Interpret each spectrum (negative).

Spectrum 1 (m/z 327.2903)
59.014  100 (C2H3O2-); 327.290  90 (precursor)
Result: Best ion formula, uncertain: C20H39O3-. Energy setting: 27.5.

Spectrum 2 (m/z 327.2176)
59.014  83 (C2H3O2-); 73.029  3 (C3H5O2-); 171.103  5 (C9H15O3-); 309.208  4 (C18H29O4- loss of H2O); 327.218  100 (precursor)
Result: C18H31O5-; most likely C18H32O5 as [M-H]-. No structure assigned. Energy setting: 27.5.
Structure candidates for C18H32O5 [M-H]-, most likely first: 0.25 9-epi-9-F1t-PhytoP, CCC1C(O)CC(O)C1C=CC(O)CCCCCCCC(=O)O | 0.19 3-[3,5-dihydroxy-2-(10-oxodecyl)cyclopentyl]propanoic acid, O=CCCCCCCCCCC1C(O)CC(O)C1CCC(=O)O | 0.08 CC=CC(O)CCC1C(O)CC(O)C1CCCCCCC(=O)O | 0.07 C=C(C)C(O)CCC1C(O)CC(O)C1CCCCCCC(=O)O | 0.41 other

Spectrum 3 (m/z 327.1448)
59.014  14 (C2H3O2-); 83.050  6 (C5H7O-); 163.113  5 (C11H15O-); 195.140  19 (C12H19O2-); 223.134  16; 241.145  100 (C13H21O4- loss of C3H2O3); 242.149  5; 283.155  15
Result: C16H23O7-; most likely C16H24O7 as [M-H]-. No structure assigned. Energy setting: 27.5.

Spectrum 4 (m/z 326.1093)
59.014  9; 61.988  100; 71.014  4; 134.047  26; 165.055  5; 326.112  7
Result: Formula candidates: C11H20NO10- 0.84. Under C11H20NO10-: fragment formulas: 165.055 C9H9O3-, 134.047 C4H8NO4-, 71.014 C3H3O2-, 59.014 C2H3O2-. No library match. Energy setting: 27.5.

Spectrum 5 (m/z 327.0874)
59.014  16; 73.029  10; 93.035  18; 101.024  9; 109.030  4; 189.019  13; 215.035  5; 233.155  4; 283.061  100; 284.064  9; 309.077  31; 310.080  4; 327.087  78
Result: C18H15O6-; most likely C18H16O6 as [M-H]-. No structure assigned. Energy setting: 27.5.

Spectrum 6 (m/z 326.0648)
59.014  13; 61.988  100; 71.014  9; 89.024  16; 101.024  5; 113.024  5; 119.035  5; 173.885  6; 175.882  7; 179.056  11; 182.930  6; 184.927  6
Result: Formula candidates: C10H17NO9P- 0.66. Under C10H17NO9P-: main product ions: 179.056 C6H11O6-, 119.035 C4H7O4-, 113.024 C5H5O3-, 101.024 C4H5O3-, 89.024 C3H5O3-, 71.014 C3H3O2-, 59.014 C2H3O2-. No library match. Energy setting: 27.5.

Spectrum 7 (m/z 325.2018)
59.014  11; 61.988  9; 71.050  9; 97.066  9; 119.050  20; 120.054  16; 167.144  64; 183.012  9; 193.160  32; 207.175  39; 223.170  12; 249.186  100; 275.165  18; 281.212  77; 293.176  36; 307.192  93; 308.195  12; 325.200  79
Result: Neutral losses: H2O to 307.192, CH4O to 293.176, CO2 to 281.212, C5H8O4 to 193.160. By mass alone: 119.050 C8H7O-, 97.066 C6H9O-, 71.050 C4H7O-, 59.014 C2H3O2-. No confident formula. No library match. Energy setting: 27.5.

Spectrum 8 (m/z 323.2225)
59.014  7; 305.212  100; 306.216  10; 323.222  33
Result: C19H31O4-; most likely C19H32O4 as [M-H]-. No structure assigned. Energy setting: 27.5.

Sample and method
Organism listed for the study: Sedum alfredii
Instrument: Q Exactive
Study: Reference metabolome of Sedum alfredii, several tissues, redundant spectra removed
